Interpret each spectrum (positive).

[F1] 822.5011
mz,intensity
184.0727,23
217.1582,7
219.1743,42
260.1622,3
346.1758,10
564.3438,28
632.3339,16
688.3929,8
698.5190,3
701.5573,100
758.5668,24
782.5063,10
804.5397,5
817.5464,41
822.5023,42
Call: Best ion formula, uncertain: C48H69N3NaO7+. Another ion of the same compound would help confirm this. It comes off at 5.4 min.

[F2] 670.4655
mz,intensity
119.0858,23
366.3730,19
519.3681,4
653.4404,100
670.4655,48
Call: Likely formula C40H60O7 ([M+NH4]+, ion C40H64NO7+). It comes off at 5.4 min.
Candidates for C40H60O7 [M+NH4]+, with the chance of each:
CCCCCCCCCCCCCCCCCC(=O)OCC(O)C1OC(c2ccc(C)cc2)OC2COC(c3ccc(C)cc3)OC21: 0.30
CCCCCCCCCCCCCCCCCC(=O)OCC(O)C1OC(c2ccc(C)c(C)c2)OC2COC(c3ccccc3)OC21 (in silico): 0.03
CCCCCCCCCCCCCCCC(=O)OCC(O)C1OC(c2ccc(CC)cc2)OC2COC(c3ccc(CC)cc3)OC21 (in silico): 0.03
other: 0.64
Peak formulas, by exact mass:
670.4655 = C40H64NO7+ precursor
653.4404 = C40H61O7+ (loss of NH3)
366.3730 = C24H48NO+
119.0858 = C9H11+

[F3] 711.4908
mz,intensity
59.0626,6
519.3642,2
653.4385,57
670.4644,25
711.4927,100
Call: Best ion formula, uncertain: C42H67N2O7+. Another ion of the same compound would help confirm this. It comes off at 5.4 min.
Peak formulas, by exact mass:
711.4927 = C42H67N2O7+ precursor
670.4644 = C40H64NO7+ (loss of C2H3N)
653.4385 = C40H61O7+ (loss of C2H6N2)

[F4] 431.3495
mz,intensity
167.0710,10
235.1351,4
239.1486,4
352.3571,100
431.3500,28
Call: Best ion formula, uncertain: C28H47O3+. This scan alone may not settle the call. Some main peaks are unassigned, so the spectrum may be mixed. It comes off at 5.5 min.

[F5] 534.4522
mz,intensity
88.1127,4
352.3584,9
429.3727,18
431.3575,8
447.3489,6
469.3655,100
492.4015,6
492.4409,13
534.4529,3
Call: Best ion formula, uncertain: C33H60NO4+. This scan alone may not settle the call. Some main peaks are unassigned, so the spectrum may be mixed. It comes off at 5.5 min.

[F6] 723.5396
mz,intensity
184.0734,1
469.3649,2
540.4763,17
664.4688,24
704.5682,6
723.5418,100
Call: Likely formula C39H77N2O6P ([M+Na]+, ion C39H77N2NaO6P+). Likely class: Sphingolipids. It comes off at 5.5 min.
Peak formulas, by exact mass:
723.5418 = C39H77N2NaO6P+ precursor
664.4688 = C36H68NNaO6P+ (loss of C3H9N)

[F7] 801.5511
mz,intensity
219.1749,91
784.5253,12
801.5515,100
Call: Best ion formula, uncertain: C48H73N4O6+. It comes off at 5.6 min.
Candidates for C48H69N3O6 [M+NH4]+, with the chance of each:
Irganox 3114, CC(C)(C)c1cc(Cn2c(=O)n(Cc3cc(C(C)(C)C)c(O)c(C(C)(C)C)c3)c(=O)n(Cc3cc(C(C)(C)C)c(O)c(C(C)(C)C)c3)c2=O)cc(C(C)(C)C)c1O: 0.30
other: 0.70
Peak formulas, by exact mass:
801.5515 = C48H73N4O6+ precursor
784.5253 = C48H70N3O6+ (loss of NH3)
219.1749 = C15H23O+

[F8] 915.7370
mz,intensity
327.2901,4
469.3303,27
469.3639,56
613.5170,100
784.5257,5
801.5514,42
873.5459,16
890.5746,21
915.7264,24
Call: Best ion formula, uncertain: C58H100NaO6+. Another ion of the same compound would help confirm this. It comes off at 5.6 min.
Peak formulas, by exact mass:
469.3639 = C29H50NaO3+
327.2901 = C20H39O3+

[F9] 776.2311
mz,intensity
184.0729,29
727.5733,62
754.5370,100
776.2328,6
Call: Reads as siloxane background ion. This scan alone may not settle the call. It comes off at 5.6 min.

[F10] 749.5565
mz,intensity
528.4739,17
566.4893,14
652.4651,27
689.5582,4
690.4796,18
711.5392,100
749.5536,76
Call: Likely formula C41H79N2O6P ([M+Na]+, ion C41H79N2NaO6P+). Likely class: Sphingolipids. This scan alone may not settle the call. It comes off at 5.7 min.
Peak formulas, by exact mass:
749.5536 = C41H79N2NaO6P+ precursor
690.4796 = C38H70NNaO6P+ (loss of C3H9N)
652.4651 = C35H68NNaO6P+ (loss of C6H11N)
528.4739 = C33H63NNaO2+

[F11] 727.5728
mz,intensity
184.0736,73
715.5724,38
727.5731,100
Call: Probably SM 36:3;O2, C41H79N2O6P, as [M+H]+. It comes off at 5.8 min.
Peak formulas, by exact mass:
727.5731 = C41H80N2O6P+ precursor
184.0736 = C5H15NO4P+

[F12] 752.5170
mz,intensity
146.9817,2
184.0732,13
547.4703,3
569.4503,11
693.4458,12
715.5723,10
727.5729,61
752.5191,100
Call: Best ion formula, uncertain: C40H76NNaO8P+. Another ion of the same compound would help confirm this. It comes off at 5.8 min.

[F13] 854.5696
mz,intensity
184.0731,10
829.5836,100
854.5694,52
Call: Best ion formula, uncertain: C50H81NO8P+. This scan alone may not settle the call. Some main peaks are unassigned, so the spectrum may be mixed. It comes off at 5.8 min.

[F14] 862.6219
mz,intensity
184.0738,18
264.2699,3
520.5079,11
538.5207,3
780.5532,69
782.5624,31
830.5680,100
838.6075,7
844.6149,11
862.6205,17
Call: Ion formula C46H88NO13+; adduct and structure open. This scan alone may not settle the call. It comes off at 5.9 min.

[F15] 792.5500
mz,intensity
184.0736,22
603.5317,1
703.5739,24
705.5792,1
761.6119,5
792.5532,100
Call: Best ion formula, uncertain: C45H79NO8P+. It comes off at 6.0 min.

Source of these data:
Organism or sample type: Homo sapiens
Sample: material: plasma
Project: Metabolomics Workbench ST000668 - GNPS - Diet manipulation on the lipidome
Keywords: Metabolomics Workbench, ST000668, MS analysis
